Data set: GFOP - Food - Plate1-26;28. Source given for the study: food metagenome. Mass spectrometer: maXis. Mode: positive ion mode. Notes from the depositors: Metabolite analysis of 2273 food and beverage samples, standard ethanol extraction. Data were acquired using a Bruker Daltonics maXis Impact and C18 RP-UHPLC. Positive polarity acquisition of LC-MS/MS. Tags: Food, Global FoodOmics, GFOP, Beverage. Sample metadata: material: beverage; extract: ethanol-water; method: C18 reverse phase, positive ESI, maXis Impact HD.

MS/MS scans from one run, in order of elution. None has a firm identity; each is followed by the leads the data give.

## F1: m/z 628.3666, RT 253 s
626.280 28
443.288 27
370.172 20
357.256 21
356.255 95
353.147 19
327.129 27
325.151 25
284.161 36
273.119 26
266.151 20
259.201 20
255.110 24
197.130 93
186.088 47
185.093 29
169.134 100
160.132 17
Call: Unknown.

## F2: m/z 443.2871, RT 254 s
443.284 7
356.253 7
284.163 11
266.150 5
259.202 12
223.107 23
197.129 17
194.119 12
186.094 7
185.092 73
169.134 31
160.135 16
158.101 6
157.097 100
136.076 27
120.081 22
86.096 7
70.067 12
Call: Fragments with one fitting formula: 160.135 C8H18NO2+, 86.096 C5H12N+. Ranked ion formulas (unconfirmed): C21H39N4O6+ 0.09.

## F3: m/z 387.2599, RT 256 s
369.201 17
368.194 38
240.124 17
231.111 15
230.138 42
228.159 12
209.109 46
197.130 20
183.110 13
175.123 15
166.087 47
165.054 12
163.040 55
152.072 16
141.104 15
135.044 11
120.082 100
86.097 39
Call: Fragments with one fitting formula: 152.072 C8H10NO2+, 141.104 C7H13N2O+, 86.097 C5H12N+.

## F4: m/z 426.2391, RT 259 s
314.159 3
313.154 15 C18H21N2O3+
261.157 3
234.171 3
233.166 23 C14H21N2O+
188.071 11 C11H10NO2+
166.086 12
159.093 3
156.140 4
147.045 5 C9H7O2+
146.061 3
139.040 3
136.077 5
123.045 3
121.084 9
120.082 100
103.054 3
86.098 25 C5H12N+
Call: Tentatively Leu-Phe-Phe, CC(C)CC(N)C(=O)NC(Cc1ccccc1)C(=O)NC(Cc1ccccc1)C(=O)O or a related isomer (C24H31N3O4, [M+H]+). Likely class: Polypeptides.
Chance of each structure for C24H31N3O4 [M+H]+: Phe-Leu-Phe, CC(C)CC(NC(=O)C(N)Cc1ccccc1)C(=O)NC(Cc1ccccc1)C(=O)O 0.25; Leu-Phe-Phe, CC(C)CC(N)C(=O)NC(Cc1ccccc1)C(=O)NC(Cc1ccccc1)C(=O)O 0.14; Phe-Phe-Leu, CC(C)CC(NC(=O)C(Cc1ccccc1)NC(=O)C(N)Cc1ccccc1)C(=O)O 0.04; Phe-Ile-Phe, CCC(C)C(NC(=O)C(N)Cc1ccccc1)C(=O)NC(Cc1ccccc1)C(=O)O 0.03; other 0.54

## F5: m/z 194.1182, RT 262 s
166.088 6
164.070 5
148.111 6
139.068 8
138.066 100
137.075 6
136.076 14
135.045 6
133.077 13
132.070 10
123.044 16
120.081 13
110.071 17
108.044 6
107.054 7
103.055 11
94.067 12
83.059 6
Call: Composition C11H16NO2+; not identified further. Much of the strong signal is not assigned to this ion.

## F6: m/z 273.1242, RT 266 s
273.123 15 C15H17N2O3+ precursor
230.119 17 C14H16NO2+ (HNCO lost)
229.134 31 C14H17N2O+ (CO2 lost)
214.108 10
200.128 8
199.127 11
195.078 9 C9H11N2O3+ (C6H6 lost)
186.110 8
184.112 42 C13H14N+ (C2H3NO3 lost)
182.094 7
152.089 10
151.087 100 C8H11N2O+
149.071 38 C8H9N2O+
131.052 12
123.093 51 C7H11N2+
121.077 25 C7H9N2+
107.050 8 C7H7O+
91.059 9
Call: C15H17N2O3+; most likely C15H16N2O3 as [M+H]+. No structure assigned.
Chance of each structure for C15H16N2O3 [M+H]+: phenyl 2-(3,5,6-trimethylpyrazin-2-yl)oxyacetate, Cc1nc(C)c(OCC(=O)Oc2ccccc2)nc1C 0.21; CC(C)C=c1[nH]c(=O)c(=Cc2ccc(O)cc2)[nH]c1=O 0.04; other 0.75

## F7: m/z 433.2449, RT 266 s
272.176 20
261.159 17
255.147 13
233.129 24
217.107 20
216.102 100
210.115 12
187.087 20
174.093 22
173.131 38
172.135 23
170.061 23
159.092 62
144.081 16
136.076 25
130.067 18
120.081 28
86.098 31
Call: Fragments with one fitting formula: 172.135 C9H18NO2+, 159.092 C10H11N2+, 144.081 C10H10N+, 130.067 C9H8N+.

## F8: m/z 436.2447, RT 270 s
306.153 5
305.150 25 C16H21N2O4+
263.086 6
259.109 9 C14H15N2O3+
249.125 5 C13H17N2O3+
243.134 13 C11H19N2O4+
232.117 9
231.114 55 C13H15N2O2+
216.143 6
215.141 38 C10H19N2O3+
195.121 9
194.118 74 C11H16NO2+
186.093 4 C12H12NO+
136.077 7 C8H10NO+
121.085 8
120.081 100
102.055 9 C4H8NO2+
86.098 46 C5H12N+
Call: C22H34N3O6+; most likely C22H33N3O6 as [M+H]+. No structure assigned.
Chance of each structure for C22H33N3O6 [M+H]+: CCOC(=O)C(Cc1ccccc1)NC(=O)C(CC(C)C)NC(=O)C(N)CCC(=O)O (in silico) 0.11; other 0.89

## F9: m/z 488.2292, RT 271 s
486.258 28
314.115 21 C16H16N3O4+
287.056 29
268.109 57 C15H14N3O2+
256.145 11 C15H18N3O+
233.163 27
205.095 15 C6H13N4O4+
196.075 29
188.071 27 C11H10NO2+
185.165 11 C10H21N2O+
185.108 38 C12H13N2+
168.080 17 C9H12O3+•
159.094 26
158.098 77 C11H12N+
156.081 18 C11H10N+
130.065 20 C9H8N+
120.080 100
86.097 29 C5H12N+
Call: Ion formula probably C27H30N5O4+. A better scan would help confirm this.
Chance of each structure for C27H29N5O4 [M+H]+: NC(Cc1c[nH]c2ccccc12)C(=O)N1CCCC1C(=O)NC(Cc1c[nH]c2ccccc12)C(=O)O 0.39; other 0.61

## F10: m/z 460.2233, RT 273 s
393.127 3
343.093 2
315.097 2
313.154 5 C18H21N2O3+
312.088 2
310.092 3
282.097 3
268.153 2
267.150 13 C17H19N2O+
264.086 6
263.081 2
188.073 5 C11H10NO2+
166.087 4 C9H12NO2+
159.092 5 C10H11N2+
156.139 16 C9H18NO+
146.061 2
121.084 10
120.081 100
Call: Tentatively NC(Cc1ccccc1)C(=O)NC(Cc1ccccc1)C(=O)NC(Cc1ccccc1)C(=O)O or a related isomer (C27H29N3O4, [M+H]+).
Chance of each structure for C27H29N3O4 [M+H]+: NC(Cc1ccccc1)C(=O)NC(Cc1ccccc1)C(=O)NC(Cc1ccccc1)C(=O)O 0.66; other 0.34

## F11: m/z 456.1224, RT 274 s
456.121 10 C22H22N3O6S+ precursor
438.111 15
393.125 14
392.124 51 C21H18N3O5+ (CH4OS lost)
375.120 15
374.114 41 C21H16N3O4+ (CH6O2S lost)
346.120 11 C20H16N3O3+
310.091 16
309.087 88 C17H13N2O4+
291.079 16 C17H11N2O3+
282.100 11 C13H16NO6+
281.092 61 C16H13N2O3+
279.075 13 C13H13NO6+•
264.088 53 C13H14NO5+
263.082 99 C16H11N2O2+
194.120 14
136.077 24 C8H10NO+
120.081 100
Call: Ion formula probably C22H22N3O6S+.

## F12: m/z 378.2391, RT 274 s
369.108 4
351.101 11
305.190 7
233.130 5 C13H17N2O2+
226.089 5
195.122 4
194.117 15
187.153 13
186.150 100 C10H20NO2+
186.096 4
158.116 11
157.132 6
126.126 4
120.081 36
118.088 7 C5H12NO2+
112.113 34 C7H14N+
87.103 5
86.099 8
Call: Ion formula probably C20H32N3O4+.
Chance of each structure for C20H31N3O4 [M+H]+: Phe-Leu-Val, CC(C)CC(NC(=O)C(N)Cc1ccccc1)C(=O)NC(C(=O)O)C(C)C 0.05; Val-Phe-Leu, CC(C)CC(NC(=O)C(Cc1ccccc1)NC(=O)C(N)C(C)C)C(=O)O 0.04; Leu-Phe-Val, CC(C)CC(N)C(=O)NC(Cc1ccccc1)C(=O)NC(C(=O)O)C(C)C 0.04; other 0.87

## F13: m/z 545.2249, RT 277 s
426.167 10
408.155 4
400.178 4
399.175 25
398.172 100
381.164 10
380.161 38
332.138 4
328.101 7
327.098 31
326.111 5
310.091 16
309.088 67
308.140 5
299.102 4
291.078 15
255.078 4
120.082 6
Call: Ion formula probably C25H37O13+. A better scan would help confirm this.

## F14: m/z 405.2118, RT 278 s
253.076 4
234.129 6
194.119 4
187.061 7 C8H11O5+
183.150 4
145.051 9
129.105 3
128.042 7
127.040 100 C6H7O3+
123.045 3
120.081 5
109.030 27 C6H5O2+
104.044 3
103.040 43 C4H7O3+
99.045 30 C5H7O2+
97.031 4
85.029 20 C4H5O2+
81.035 13
Call: Ion formula probably C19H33O9+.

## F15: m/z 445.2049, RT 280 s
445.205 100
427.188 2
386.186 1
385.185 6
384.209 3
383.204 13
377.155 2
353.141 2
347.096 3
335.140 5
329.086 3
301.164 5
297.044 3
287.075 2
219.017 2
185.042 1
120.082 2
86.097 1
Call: Mass differences fit C2H4O2 to 385.185. Fragments with one fitting formula: 86.097 C5H12N+.
